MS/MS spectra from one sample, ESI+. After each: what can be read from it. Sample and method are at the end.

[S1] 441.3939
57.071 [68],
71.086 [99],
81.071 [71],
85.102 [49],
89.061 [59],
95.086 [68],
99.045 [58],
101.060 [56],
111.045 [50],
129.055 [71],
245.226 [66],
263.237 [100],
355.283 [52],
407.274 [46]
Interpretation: Ion C27H53O4+, likely [M+H]+ of C27H52O4; structure open. Class: Fatty Acyls. Confidence 0.86. Eluted at 4.4 min.
Peak formulas, by exact mass: 129.055 = C6H9O3+; 111.045 = C6H7O2+; 101.060 = C5H9O2+; 99.045 = C5H7O2+; 95.086 = C7H11+; 85.102 = C6H13+; 81.071 = C6H9+; 71.086 = C5H11+; 57.071 = C4H9+

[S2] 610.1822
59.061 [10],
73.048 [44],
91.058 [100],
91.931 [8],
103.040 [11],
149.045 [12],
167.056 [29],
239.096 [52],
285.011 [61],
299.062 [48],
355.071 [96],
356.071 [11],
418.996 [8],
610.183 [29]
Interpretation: Likely siloxane background ion. Confidence 0.95. Eluted at 4.4 min.

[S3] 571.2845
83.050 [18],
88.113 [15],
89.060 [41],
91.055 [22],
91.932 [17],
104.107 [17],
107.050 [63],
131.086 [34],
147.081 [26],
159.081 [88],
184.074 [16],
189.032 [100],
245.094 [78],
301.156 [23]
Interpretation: By mass alone: 131.086 C10H11+, 104.107 C5H14NO+, 91.055 C7H7+, 89.060 C4H9O2+, 88.113 C5H14N+. Often a marker: 104.107 (choline), 91.055 (benzyl or tropylium), 89.060 (polyethylene glycol unit); isomers are possible. Eluted at 4.4 min.

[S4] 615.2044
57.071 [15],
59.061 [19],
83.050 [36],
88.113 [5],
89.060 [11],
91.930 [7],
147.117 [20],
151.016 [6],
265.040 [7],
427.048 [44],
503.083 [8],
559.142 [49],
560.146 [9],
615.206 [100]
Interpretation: Precursor loses C4H8 to 559.142. By mass alone: 89.060 C4H9O2+, 88.113 C5H14N+, 59.061 C2H7N2+, 57.071 C4H9+. Often a marker: 89.060 (polyethylene glycol unit); isomers are possible. Eluted at 4.2 min.

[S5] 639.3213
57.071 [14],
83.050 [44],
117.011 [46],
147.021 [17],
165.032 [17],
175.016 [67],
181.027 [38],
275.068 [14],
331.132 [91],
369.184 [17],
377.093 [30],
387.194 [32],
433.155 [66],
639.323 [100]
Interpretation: By mass alone: 57.071 C4H9+. Eluted at 4.3 min.

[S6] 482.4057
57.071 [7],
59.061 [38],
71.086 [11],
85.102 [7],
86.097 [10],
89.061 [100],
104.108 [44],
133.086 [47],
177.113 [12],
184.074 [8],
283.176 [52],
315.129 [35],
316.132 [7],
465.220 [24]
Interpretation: Ion formula probably C25H56NO7+. Confidence 0.76. Eluted at 4.3 min.
Peak formulas, by exact mass: 283.176 = C12H27O7+; 85.102 = C6H13+; 71.086 = C5H11+; 57.071 = C4H9+

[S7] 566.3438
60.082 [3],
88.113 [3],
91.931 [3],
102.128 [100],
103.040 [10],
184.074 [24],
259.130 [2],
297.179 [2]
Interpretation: Formula candidates: C27H53NO9P+ 0.20. By mass alone: 103.040 C4H7O3+, 102.128 C6H16N+. Eluted at 4.4 min.

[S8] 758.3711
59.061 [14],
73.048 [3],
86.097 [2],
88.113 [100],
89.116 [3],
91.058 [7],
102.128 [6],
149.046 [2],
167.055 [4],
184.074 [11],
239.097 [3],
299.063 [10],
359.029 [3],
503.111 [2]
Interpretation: Formula candidates: C43H56N3O5S2+ 0.08. By mass alone: 102.128 C6H16N+, 88.113 C5H14N+, 59.061 C2H7N2+. Eluted at 4.3 min.

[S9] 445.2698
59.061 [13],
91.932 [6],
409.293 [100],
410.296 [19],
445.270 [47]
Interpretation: Precursor loses HCl to 409.293. By mass alone: 59.061 C2H7N2+. Eluted at 4.2 min.

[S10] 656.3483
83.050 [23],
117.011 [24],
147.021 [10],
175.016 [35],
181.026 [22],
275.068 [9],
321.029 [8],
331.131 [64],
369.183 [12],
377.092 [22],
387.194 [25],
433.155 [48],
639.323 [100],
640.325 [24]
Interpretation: Precursor loses NH3 to 639.323. Eluted at 4.3 min.

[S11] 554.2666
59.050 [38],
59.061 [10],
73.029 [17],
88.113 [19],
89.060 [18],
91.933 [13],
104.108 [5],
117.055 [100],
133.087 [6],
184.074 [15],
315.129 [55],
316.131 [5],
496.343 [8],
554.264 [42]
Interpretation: By mass alone: 117.055 C5H9O3+, 104.108 C5H14NO+, 89.060 C4H9O2+, 88.113 C5H14N+, 73.029 C3H5O2+, 59.061 C2H7N2+, 59.050 C3H7O+. Often a marker: 89.060 (polyethylene glycol unit); isomers are possible. Eluted at 4.4 min.

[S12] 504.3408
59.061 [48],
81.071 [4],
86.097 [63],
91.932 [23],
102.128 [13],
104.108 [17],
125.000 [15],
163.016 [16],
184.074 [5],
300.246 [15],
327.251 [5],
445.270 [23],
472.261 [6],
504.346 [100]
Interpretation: A weak lead: LPC O-16:0, C24H52NO6P, [M+Na]+. This scan alone may not settle the call. Confidence 0.61. Eluted at 4.4 min.
Peak formulas, by exact mass: 504.346 = C24H52NNaO6P+ (precursor); 445.270 = C21H43NaO6P+ loss of C3H9N; 104.108 = C5H14NO+; 102.128 = C6H16N+; 86.097 = C5H12N+; 81.071 = C6H9+

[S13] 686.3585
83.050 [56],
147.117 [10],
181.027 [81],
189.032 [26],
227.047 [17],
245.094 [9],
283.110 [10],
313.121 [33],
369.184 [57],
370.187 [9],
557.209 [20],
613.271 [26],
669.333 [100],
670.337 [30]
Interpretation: Ion C34H58NO9P2+, likely [M+NH4]+ of C34H54O9P2; structure open. Confidence 0.79. Eluted at 4.3 min.
Peak formulas, by exact mass: 669.333 = C34H55O9P2+ loss of NH3; 613.271 = C30H47O9P2+ loss of C4H11N; 557.209 = C26H39O9P2+; 369.184 = C19H30O5P+; 313.121 = C15H22O5P+; 283.110 = C14H20O4P+; 245.094 = C11H18O4P+; 227.047 = C10H12O4P+; 189.032 = C7H10O4P+; 181.027 = C5H10O5P+; 147.117 = C11H15+; 83.050 = C5H7O+

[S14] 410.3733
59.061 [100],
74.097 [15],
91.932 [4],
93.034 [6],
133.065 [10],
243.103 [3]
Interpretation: Formula candidates: C24H48N3O2+ 0.18. By mass alone: 74.097 C4H12N+, 59.061 C2H7N2+. Eluted at 4.2 min.

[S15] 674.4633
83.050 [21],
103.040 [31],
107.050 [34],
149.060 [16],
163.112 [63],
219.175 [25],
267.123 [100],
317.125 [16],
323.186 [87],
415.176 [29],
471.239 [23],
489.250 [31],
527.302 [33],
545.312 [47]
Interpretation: [M+NH4]+ of C39H60O8, probably CC(C)(C)c1cc(CCC(=O)OCC(CO)(CO)COC(=O)CCc2cc(C(C)(C)C)c(O)c(C(C)(C)C)c2)cc(C(C)(C)C)c1O. Class: Benzene and substituted derivatives. Confidence 0.75. Eluted at 4.3 min.
Peak formulas, by exact mass: 545.312 = C31H45O8+; 489.250 = C27H37O8+; 323.186 = C18H27O5+; 317.125 = C14H21O8+; 267.123 = C14H19O5+; 219.175 = C15H23O+ (*Cc1cc(C(C)(C)C)c(O)c(C(C)(C)C)c1); 163.112 = C11H15O+; 149.060 = C9H9O2+; 107.050 = C7H7O+ hydroxybenzyl; 103.040 = C4H7O3+; 83.050 = C5H7O+
Candidates for C39H60O8 [M+NH4]+, with the chance of each: CC(C)(C)c1cc(CCC(=O)OCC(CO)(CO)COC(=O)CCc2cc(C(C)(C)C)c(O)c(C(C)(C)C)c2)cc(C(C)(C)C)c1O (0.75); something else (0.25)

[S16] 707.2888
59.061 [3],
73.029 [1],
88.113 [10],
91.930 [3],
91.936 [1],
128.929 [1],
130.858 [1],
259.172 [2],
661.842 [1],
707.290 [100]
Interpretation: Ion formula probably C34H54KO9P2+. Another ion of the same compound would help confirm this. Eluted at 4.3 min.

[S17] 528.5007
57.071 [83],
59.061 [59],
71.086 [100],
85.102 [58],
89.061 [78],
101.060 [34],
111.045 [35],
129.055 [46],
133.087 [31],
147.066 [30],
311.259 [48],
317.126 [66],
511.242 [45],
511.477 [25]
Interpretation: Ion C32H66NO4+, likely [M+NH4]+ of C32H62O4; structure open. Class: Fatty Acyls. Confidence 0.76. Eluted at 4.3 min.
Peak formulas, by exact mass: 511.477 = C32H63O4+ loss of NH3; 147.066 = C6H11O4+; 129.055 = C6H9O3+; 111.045 = C6H7O2+; 101.060 = C5H9O2+; 85.102 = C6H13+; 71.086 = C5H11+; 57.071 = C4H9+
Candidates for C32H62O4 [M+NH4]+, with the chance of each: bis(11-methyldodecyl) hexanedioate, CC(C)CCCCCCCCCCOC(=O)CCCCC(=O)OCCCCCCCCCCC(C)C (0.09); ditridecyl hexanedioate, CCCCCCCCCCCCCOC(=O)CCCCC(=O)OCCCCCCCCCCCCC (0.08); something else (0.83)

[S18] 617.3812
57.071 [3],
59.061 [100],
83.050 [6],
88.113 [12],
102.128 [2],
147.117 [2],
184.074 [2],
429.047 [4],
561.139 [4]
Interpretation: By mass alone: 88.113 C5H14N+, 59.061 C2H7N2+. Eluted at 4.2 min.

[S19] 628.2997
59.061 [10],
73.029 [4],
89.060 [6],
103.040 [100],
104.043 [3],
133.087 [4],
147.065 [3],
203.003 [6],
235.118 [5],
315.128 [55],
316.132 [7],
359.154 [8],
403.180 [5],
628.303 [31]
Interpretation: By mass alone: 103.040 C4H7O3+, 89.060 C4H9O2+, 59.061 C2H7N2+. Eluted at 4.4 min.

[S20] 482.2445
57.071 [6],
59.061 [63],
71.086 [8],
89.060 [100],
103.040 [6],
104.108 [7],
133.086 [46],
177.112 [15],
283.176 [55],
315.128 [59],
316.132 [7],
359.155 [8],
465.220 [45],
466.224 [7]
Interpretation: Ion formula probably C23H42Cl2NO5+. Confidence 0.69. Eluted at 4.3 min.
Peak formulas, by exact mass: 465.220 = C23H39Cl2O5+ loss of NH3; 103.040 = C4H7O3+; 71.086 = C5H11+; 57.071 = C4H9+
Candidates for C23H38Cl2O5 [M+NH4]+, with the chance of each: CCCCCCCCCc1cc(Cl)c(OCCOCCOCCOCCO)c(Cl)c1 (in silico) (0.16); something else (0.84)

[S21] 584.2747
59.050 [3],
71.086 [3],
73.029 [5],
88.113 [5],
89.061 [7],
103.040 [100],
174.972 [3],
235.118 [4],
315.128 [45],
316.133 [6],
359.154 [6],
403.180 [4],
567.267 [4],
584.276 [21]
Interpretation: Ion formula probably C27H48Cl2NO8+. Confidence 0.65. Eluted at 4.4 min.
Peak formulas, by exact mass: 584.276 = C27H48Cl2NO8+ (precursor); 403.180 = C21H33Cl2O3+; 359.154 = C19H29Cl2O2+; 315.128 = C17H25Cl2O+; 103.040 = C4H7O3+; 73.029 = C3H5O2+
Candidates for C27H44Cl2O8 [M+NH4]+, with the chance of each: CCCCCCCCCc1cc(Cl)c(OCCOCCOCCOCCOCCOCC(=O)O)c(Cl)c1 (in silico) (0.08); CCCCCCCCCc1ccc(OCCOCCOCCOCCOCCOCC(=O)O)c(Cl)c1Cl (in silico) (0.03); something else (0.89)

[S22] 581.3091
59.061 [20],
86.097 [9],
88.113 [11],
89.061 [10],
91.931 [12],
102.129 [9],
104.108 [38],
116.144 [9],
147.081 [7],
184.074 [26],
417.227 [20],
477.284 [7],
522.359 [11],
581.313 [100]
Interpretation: By mass alone: 116.144 C7H18N+, 104.108 C5H14NO+, 102.129 C6H16N+, 89.061 C4H9O2+, 88.113 C5H14N+, 86.097 C5H12N+, 59.061 C2H7N2+. Often a marker: 104.108 (choline), 89.061 (polyethylene glycol unit); isomers are possible. Eluted at 4.2 min.

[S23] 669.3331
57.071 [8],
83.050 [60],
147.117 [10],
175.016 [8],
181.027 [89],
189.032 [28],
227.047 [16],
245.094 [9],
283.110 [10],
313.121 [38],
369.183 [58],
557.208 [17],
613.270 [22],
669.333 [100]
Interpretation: Ion C34H55O9P2+, likely [M+H]+ of C34H54O9P2; structure open. Confidence 0.85. Eluted at 4.3 min.
Peak formulas, by exact mass: 669.333 = C34H55O9P2+ (precursor); 613.270 = C30H47O9P2+ loss of C4H8; 557.208 = C26H39O9P2+; 369.183 = C19H30O5P+; 313.121 = C15H22O5P+; 283.110 = C14H20O4P+; 245.094 = C11H18O4P+; 227.047 = C10H12O4P+; 189.032 = C7H10O4P+; 181.027 = C5H10O5P+; 175.016 = C6H8O4P+; 147.117 = C11H15+; 83.050 = C5H7O+; 57.071 = C4H9+
Candidates for C34H54O9P2 [M+H]+, with the chance of each: COP(=O)(OCC1(CO)COP(=O)(Oc2ccc(C(C)(C)C)cc2C(C)(C)C)OC1)Oc1ccc(C(C)(C)C)cc1C(C)(C)C (in silico) (0.19); something else (0.81)

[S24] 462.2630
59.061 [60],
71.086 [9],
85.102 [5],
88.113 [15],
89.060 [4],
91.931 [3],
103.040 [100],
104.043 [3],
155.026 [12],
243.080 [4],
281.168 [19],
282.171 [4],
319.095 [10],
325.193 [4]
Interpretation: Ion formula probably C23H41ClNO6+. Confidence 0.61. Eluted at 4.3 min.
Peak formulas, by exact mass: 325.193 = C19H30ClO2+; 319.095 = C14H20ClO6+; 281.168 = C17H26ClO+; 155.026 = C8H8ClO+; 103.040 = C4H7O3+; 85.102 = C6H13+; 71.086 = C5H11+
Candidates for C23H37ClO6 [M+NH4]+, with the chance of each: CCCCCCCCCc1ccc(OCCOCCOCCOCC(=O)O)c(Cl)c1 (in silico) (0.12); something else (0.88)

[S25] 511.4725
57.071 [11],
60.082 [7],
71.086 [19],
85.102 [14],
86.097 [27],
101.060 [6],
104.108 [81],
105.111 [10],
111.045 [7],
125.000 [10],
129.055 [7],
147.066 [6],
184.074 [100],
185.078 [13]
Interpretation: By mass alone: 104.108 C5H14NO+, 86.097 C5H12N+, 85.102 C6H13+, 71.086 C5H11+, 60.082 C3H10N+, 57.071 C4H9+. Often a marker: 104.108 (choline); isomers are possible. Eluted at 4.4 min.

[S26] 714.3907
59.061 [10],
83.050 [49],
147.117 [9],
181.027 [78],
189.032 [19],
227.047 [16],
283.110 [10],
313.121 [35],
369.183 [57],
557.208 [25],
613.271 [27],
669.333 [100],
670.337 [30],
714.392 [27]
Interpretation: Precursor loses C2H7N to 669.333. By mass alone: 147.117 C11H15+, 59.061 C2H7N2+. Eluted at 4.3 min.

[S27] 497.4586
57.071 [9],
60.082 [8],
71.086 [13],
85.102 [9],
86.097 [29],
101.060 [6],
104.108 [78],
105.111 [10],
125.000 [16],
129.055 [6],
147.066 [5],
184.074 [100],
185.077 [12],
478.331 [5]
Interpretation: By mass alone: 104.108 C5H14NO+, 86.097 C5H12N+, 85.102 C6H13+, 71.086 C5H11+, 60.082 C3H10N+, 57.071 C4H9+. Often a marker: 104.108 (choline); isomers are possible. Eluted at 4.3 min.

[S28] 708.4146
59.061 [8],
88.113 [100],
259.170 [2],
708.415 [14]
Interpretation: By mass alone: 88.113 C5H14N+, 59.061 C2H7N2+. Eluted at 4.3 min.

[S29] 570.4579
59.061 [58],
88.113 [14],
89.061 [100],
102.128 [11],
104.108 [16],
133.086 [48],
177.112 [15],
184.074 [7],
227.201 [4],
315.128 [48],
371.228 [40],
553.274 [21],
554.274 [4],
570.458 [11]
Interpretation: Ion formula probably C29H64NO9+. Class: Organooxygen compounds. Confidence 0.70. Eluted at 4.2 min.
Peak formulas, by exact mass: 570.458 = C29H64NO9+ (precursor); 371.228 = C16H35O9+; 177.112 = C8H17O4+; 133.086 = C6H13O3+; 89.061 = C4H9O2+
Candidates for C29H60O9 [M+NH4]+, with the chance of each: CCCCCCCCCCCCCOCCOCCOCCOCCOCCOCCOCCOCCO (0.16); CCCCCCCCCCCC(C)OCCOCCOCCOCCOCCOCCOCCOCCO (0.04); something else (0.80)

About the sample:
Source: Homo sapiens
Mass spectrometer: Q-Exactive
Preparation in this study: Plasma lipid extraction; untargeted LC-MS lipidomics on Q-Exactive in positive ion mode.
Clinical group: early-stage lung cancer
Method: positive mode LC-MS, Q-Exactive
Material: plasma
Study: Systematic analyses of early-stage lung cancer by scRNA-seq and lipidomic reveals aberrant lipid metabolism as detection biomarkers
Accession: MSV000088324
